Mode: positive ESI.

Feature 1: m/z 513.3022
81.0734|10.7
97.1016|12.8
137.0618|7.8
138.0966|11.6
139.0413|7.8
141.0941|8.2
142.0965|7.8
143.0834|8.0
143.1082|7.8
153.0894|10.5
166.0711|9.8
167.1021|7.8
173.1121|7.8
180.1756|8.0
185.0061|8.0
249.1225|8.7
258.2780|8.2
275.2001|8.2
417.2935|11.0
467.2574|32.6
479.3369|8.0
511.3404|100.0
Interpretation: Low-mass fragments fit 97.1016 C7H13+. No formula scored well. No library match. Elutes at 5.5 min.

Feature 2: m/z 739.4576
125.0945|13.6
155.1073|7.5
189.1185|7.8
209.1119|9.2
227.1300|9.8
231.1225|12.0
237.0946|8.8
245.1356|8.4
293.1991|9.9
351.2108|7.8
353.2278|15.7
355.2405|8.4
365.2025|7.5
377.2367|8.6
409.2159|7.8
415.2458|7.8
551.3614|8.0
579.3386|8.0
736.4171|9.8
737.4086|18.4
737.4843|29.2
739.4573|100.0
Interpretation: Low-mass fragments fit 155.1073 C9H15O2+. No formula scored well. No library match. Elutes at 5.5 min.

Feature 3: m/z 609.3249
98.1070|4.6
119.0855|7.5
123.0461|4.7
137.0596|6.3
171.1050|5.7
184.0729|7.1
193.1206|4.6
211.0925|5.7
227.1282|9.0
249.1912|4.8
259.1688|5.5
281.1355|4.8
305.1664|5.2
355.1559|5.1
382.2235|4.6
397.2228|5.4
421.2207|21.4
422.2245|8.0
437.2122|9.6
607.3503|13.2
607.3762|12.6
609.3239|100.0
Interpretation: Low-mass fragments fit 119.0855 C9H11+. No formula scored well. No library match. Elutes at 5.6 min.

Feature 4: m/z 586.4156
89.0591|2.6
95.0898|2.0
109.1010|2.1
125.0972|7.9 C8H13O+
133.0874|3.9
171.1007|2.5
189.1107|7.7
199.1684|100.0 C12H23O2+
200.1724|18.7
227.1287|10.3 C12H19O4+
228.1260|3.2
245.1401|3.2
257.1877|2.3
259.1622|2.0
322.6892|1.9
397.2159|2.3
399.1323|2.1
399.2361|4.1
400.2385|2.1
415.2340|3.5
529.3499|1.9
569.3343|3.0
Interpretation: [M+NH4]+ of C28H56O11, probably CCCCCCCCCC(=O)OCCOCCOCCOCCOCCOCCOCCOCCOCCO. Estimated probability 0.72. Elutes at 5.6 min.
Structure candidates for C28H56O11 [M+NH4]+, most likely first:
CCCCCCCCCC(=O)OCCOCCOCCOCCOCCOCCOCCOCCOCCO, p=0.72
none of these, p=0.28

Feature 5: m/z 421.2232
91.0548|7.7 C7H7+
112.0501|8.0
142.0468|7.3
149.1420|8.4
151.0818|7.1
159.1141|6.7
162.0997|6.5
165.0491|7.5
207.1125|9.2
224.1312|7.3
227.1315|6.7
231.0439|7.3
232.0955|7.5
281.1689|7.3
283.2900|6.9
301.1708|6.7
340.1955|7.1
341.1365|6.9
341.2655|100.0 C18H38NaO4+ (SO3 lost)
342.2675|10.3
405.1559|8.2
419.2498|10.8
Interpretation: Ion C18H38NaO7S+, likely [M+Na]+ of C18H38O7S; structure open. Class: Organic sulfuric acids and derivatives. This scan alone may not settle the call. Estimated probability 0.90. Elutes at 5.7 min.
Structure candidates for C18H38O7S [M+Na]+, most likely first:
2-[2-(2-dodecoxyethoxy)ethoxy]ethyl hydrogen sulfate, CCCCCCCCCCCCOCCOCCOCCOS(=O)(=O)O, p=0.45
none of these, p=0.55

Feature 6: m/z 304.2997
90.9332|4.4
91.0550|100.0 C7H7+
92.0574|26.0
95.0521|5.3
97.0623|2.7
111.0804|3.8
161.0947|5.8
180.0798|4.0
191.1207|4.0
211.8596|4.2
212.2375|91.7 C14H30N+ (C7H8 lost)
213.2409|7.6
214.2431|3.3
234.1509|4.4
241.2771|4.2
251.9501|4.7
254.2845|3.7
266.1902|4.0
274.1539|4.0
284.2926|3.2
285.3119|3.5
304.3002|32.2 C21H38N+ precursor
Interpretation: Likely Benzododecinium, CCCCCCCCCCCC[N+](C)(C)Cc1ccccc1 or a close isomer (C21H38N, [M]+). This scan alone may not settle the call. Estimated probability 0.90. Elutes at 5.7 min.
Structure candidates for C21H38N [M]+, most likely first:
Benzododecinium, CCCCCCCCCCCC[N+](C)(C)Cc1ccccc1, p=0.90
none of these, p=0.10

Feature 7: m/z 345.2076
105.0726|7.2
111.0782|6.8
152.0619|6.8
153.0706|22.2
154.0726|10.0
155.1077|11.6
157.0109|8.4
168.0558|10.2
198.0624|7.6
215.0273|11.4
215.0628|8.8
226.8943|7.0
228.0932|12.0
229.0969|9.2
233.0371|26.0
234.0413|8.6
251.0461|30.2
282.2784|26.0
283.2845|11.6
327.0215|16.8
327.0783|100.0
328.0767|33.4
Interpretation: Low-mass fragments fit 155.1077 C9H15O2+. No formula scored well. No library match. Elutes at 5.8 min.

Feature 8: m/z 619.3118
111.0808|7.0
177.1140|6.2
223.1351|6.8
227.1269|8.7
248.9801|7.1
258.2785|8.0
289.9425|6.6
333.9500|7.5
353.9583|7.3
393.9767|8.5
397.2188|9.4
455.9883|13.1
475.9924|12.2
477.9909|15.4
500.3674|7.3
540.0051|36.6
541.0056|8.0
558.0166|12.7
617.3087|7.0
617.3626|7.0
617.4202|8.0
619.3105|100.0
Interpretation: Low-mass fragments fit 111.0808 C7H11O+. No formula scored well. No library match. Elutes at 5.9 min.

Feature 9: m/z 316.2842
85.0993|3.0
88.0765|26.6 C4H10NO+
93.0675|2.7
95.0859|9.8 C7H11+
105.0628|3.3
106.0868|100.0 C4H12NO2+
107.0891|7.6
109.1012|4.9 C8H13+
121.1005|3.1
123.1163|2.8
127.1145|2.7
143.0978|3.5
159.1267|3.3
182.1005|3.4
231.1439|3.3
254.2479|5.8 C16H32NO+ (C2H6O2 lost)
255.2300|59.5
256.2359|8.1
278.2924|2.8
298.2712|28.4
299.2805|3.4
316.2857|6.1 C18H38NO3+ precursor
Interpretation: Tentatively N,N-bis(2-hydroxyethyl)tetradecanamide, CCCCCCCCCCCCCC(=O)N(CCO)CCO or a related isomer (C18H37NO3, [M+H]+). This scan alone may not settle the call. Estimated probability 0.69. Elutes at 5.9 min.
Structure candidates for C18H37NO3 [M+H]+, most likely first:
N,N-bis(2-hydroxyethyl)tetradecanamide, CCCCCCCCCCCCCC(=O)N(CCO)CCO, p=0.69
none of these, p=0.31

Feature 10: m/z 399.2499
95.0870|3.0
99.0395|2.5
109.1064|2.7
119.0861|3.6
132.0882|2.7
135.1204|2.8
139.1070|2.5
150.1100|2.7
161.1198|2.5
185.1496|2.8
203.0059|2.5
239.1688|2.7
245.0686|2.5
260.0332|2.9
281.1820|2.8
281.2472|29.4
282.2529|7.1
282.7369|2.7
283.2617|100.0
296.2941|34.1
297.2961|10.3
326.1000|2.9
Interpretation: Best ion formula, uncertain: C18H40O7P+. This scan alone may not settle the call. Some main peaks are unassigned, so the spectrum may be mixed. Elutes at 6.1 min.

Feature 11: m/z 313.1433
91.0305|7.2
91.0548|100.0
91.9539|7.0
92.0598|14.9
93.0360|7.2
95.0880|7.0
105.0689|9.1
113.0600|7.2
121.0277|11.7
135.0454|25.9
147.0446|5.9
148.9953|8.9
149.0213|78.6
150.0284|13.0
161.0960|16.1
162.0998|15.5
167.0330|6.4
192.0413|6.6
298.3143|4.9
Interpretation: Ion C19H21O4+, likely [M+H]+ of C19H20O4; structure open. Elutes at 6.2 min.

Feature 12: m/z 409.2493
83.0869|7.1
105.0669|7.3 C3H9N2O2+
109.1001|10.6
112.0733|7.5
133.1041|7.7
147.1168|9.5 C11H15+
149.0934|7.5
163.0722|7.5
165.1002|8.6
171.0901|7.9
174.0751|7.3
195.1050|7.3
196.0777|8.4
197.0912|9.3 C9H13N2O3+
209.1399|8.6
227.2013|100.0 C14H27O2+
228.2069|23.2
321.1172|7.9
332.7291|7.3
392.2871|9.7
406.7601|9.9
409.2482|9.1
Interpretation: Best ion formula, uncertain: C25H33N2O3+. Estimated probability 0.66. Elutes at 6.2 min.

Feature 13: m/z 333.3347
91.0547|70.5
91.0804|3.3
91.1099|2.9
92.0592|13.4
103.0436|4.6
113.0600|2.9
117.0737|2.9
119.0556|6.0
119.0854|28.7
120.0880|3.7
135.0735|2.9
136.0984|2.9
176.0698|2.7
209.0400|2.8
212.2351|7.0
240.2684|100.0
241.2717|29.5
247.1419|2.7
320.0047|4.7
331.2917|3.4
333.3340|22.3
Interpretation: Best ion formula, uncertain: C23H42N+. The selected precursor is its M+1 isotope peak. Estimated probability 0.81. Elutes at 6.3 min.

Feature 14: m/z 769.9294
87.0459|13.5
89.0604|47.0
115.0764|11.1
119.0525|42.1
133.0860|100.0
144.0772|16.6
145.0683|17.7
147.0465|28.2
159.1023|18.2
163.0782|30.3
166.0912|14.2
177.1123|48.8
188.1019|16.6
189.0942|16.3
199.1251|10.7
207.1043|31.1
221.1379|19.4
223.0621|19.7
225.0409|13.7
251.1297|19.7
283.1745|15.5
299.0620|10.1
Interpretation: Low-mass fragments fit 159.1023 C8H15O3+, 115.0764 C6H11O2+, 89.0604 C4H9O2+. Commonly read as 89.0604 (polyethylene glycol unit), though other structures fit. No formula scored well. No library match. Elutes at 6.3 min.

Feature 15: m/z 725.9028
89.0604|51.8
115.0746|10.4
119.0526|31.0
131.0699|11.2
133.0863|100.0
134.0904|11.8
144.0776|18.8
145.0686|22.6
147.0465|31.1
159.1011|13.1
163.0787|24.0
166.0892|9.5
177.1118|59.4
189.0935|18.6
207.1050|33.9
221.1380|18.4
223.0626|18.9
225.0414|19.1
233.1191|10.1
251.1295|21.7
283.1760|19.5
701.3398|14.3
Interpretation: Low-mass fragments fit 89.0604 C4H9O2+. Commonly read as 89.0604 (polyethylene glycol unit), though other structures fit. No formula scored well. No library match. Elutes at 6.4 min.

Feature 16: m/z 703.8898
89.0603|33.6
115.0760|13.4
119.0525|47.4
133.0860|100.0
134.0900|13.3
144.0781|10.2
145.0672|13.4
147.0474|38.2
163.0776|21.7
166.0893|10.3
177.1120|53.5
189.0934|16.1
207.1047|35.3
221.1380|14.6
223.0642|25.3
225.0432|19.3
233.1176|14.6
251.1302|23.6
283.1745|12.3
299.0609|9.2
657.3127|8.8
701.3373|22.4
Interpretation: Low-mass fragments fit 115.0760 C6H11O2+, 89.0603 C4H9O2+. Commonly read as 89.0603 (polyethylene glycol unit), though other structures fit. No formula scored well. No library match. Elutes at 6.4 min.

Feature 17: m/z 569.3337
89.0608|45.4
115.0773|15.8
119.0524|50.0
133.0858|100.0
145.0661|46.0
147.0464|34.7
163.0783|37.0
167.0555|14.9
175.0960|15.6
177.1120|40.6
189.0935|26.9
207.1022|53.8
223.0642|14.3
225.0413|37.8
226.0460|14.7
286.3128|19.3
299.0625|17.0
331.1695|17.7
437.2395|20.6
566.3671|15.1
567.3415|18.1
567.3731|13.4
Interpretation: Low-mass fragments fit 89.0608 C4H9O2+. Commonly read as 89.0608 (polyethylene glycol unit), though other structures fit. No formula scored well. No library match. Elutes at 6.4 min.

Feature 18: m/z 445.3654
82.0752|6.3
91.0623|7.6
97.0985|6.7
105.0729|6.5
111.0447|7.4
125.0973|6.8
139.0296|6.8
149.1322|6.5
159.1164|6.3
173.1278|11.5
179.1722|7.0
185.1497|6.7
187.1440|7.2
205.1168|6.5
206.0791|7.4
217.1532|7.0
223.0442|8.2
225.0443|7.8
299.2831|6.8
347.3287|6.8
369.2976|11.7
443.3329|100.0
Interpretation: Best ion formula, uncertain: C29H49O3+. This scan alone may not settle the call. Some main peaks are unassigned, so the spectrum may be mixed. Elutes at 6.5 min.

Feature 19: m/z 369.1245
91.0548|5.9 C7H7+
152.0623|13.9 C12H8+•
153.0694|19.7 C12H9+
154.0739|3.6
168.0593|5.7
169.0666|4.1
171.0810|2.6
215.0263|8.6
228.0936|10.0 C18H12+•
229.0987|6.7
230.1088|3.0
233.0366|26.8 C12H10O3P+
251.0457|17.9 C12H12O4P+
252.0510|3.7
283.2632|6.1
309.0699|2.3
310.3029|2.7
327.0773|100.0 C18H16O4P+ (C3H6 lost)
328.0822|14.1
329.0802|3.0
367.2882|2.6
369.1248|2.7 C21H22O4P+ precursor
Interpretation: Ion C21H22O4P+, likely [M+H]+ of C21H21O4P; structure open. Class: Organic phosphoric acids and derivatives. This scan alone may not settle the call. Estimated probability 0.86. Elutes at 6.5 min.
Structure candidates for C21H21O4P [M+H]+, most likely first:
2-Isopropylphenyl diphenyl phosphate, CC(C)c1ccccc1OP(=O)(Oc1ccccc1)Oc1ccccc1, p=0.30
diphenyl (4-propan-2-ylphenyl) phosphate, CC(C)c1ccc(OP(=O)(Oc2ccccc2)Oc2ccccc2)cc1, p=0.15
diphenyl (3-propan-2-ylphenyl) phosphate, CC(C)c1cccc(OP(=O)(Oc2ccccc2)Oc2ccccc2)c1, p=0.03
none of these, p=0.52

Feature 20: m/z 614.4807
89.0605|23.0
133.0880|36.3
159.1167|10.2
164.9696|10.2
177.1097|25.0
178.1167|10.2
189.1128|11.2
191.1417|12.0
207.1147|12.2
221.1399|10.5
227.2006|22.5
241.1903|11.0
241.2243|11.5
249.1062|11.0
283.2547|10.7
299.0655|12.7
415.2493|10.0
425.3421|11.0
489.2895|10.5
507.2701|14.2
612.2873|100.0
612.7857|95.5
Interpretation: Best ion formula, uncertain: C31H68NO10+. This scan alone may not settle the call. Some main peaks are unassigned, so the spectrum may be mixed. Elutes at 6.6 min.

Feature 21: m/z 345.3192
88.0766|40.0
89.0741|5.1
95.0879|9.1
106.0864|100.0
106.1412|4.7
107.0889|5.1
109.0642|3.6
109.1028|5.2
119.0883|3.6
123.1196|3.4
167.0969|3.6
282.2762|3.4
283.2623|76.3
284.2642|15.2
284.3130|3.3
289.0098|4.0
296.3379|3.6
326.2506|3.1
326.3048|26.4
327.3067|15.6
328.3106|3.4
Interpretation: Low-mass fragments fit 106.0864 C4H12NO2+, 88.0766 C4H10NO+. No formula scored well. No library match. Elutes at 6.6 min.

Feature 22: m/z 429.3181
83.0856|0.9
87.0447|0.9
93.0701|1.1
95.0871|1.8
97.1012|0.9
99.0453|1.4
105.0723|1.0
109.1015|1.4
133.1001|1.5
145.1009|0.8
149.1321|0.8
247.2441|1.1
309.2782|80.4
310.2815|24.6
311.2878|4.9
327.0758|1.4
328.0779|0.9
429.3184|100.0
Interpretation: Tentatively Laureth-5, CCCCCCCCCCCCOCCOCCOCCOCCOCCO or a related isomer (C22H46O6, [M+Na]+). Another ion of the same compound would help confirm this. Estimated probability 0.53. Elutes at 6.6 min.

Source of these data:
Sample origin: Homo sapiens
Mass spectrometer: maXis
Extract: methanol 100%
Side: Left
Treatment: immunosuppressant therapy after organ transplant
Material: hand skin swab
Time: clinic visit
Clinical group: transplant recipients, chronic illness
Method: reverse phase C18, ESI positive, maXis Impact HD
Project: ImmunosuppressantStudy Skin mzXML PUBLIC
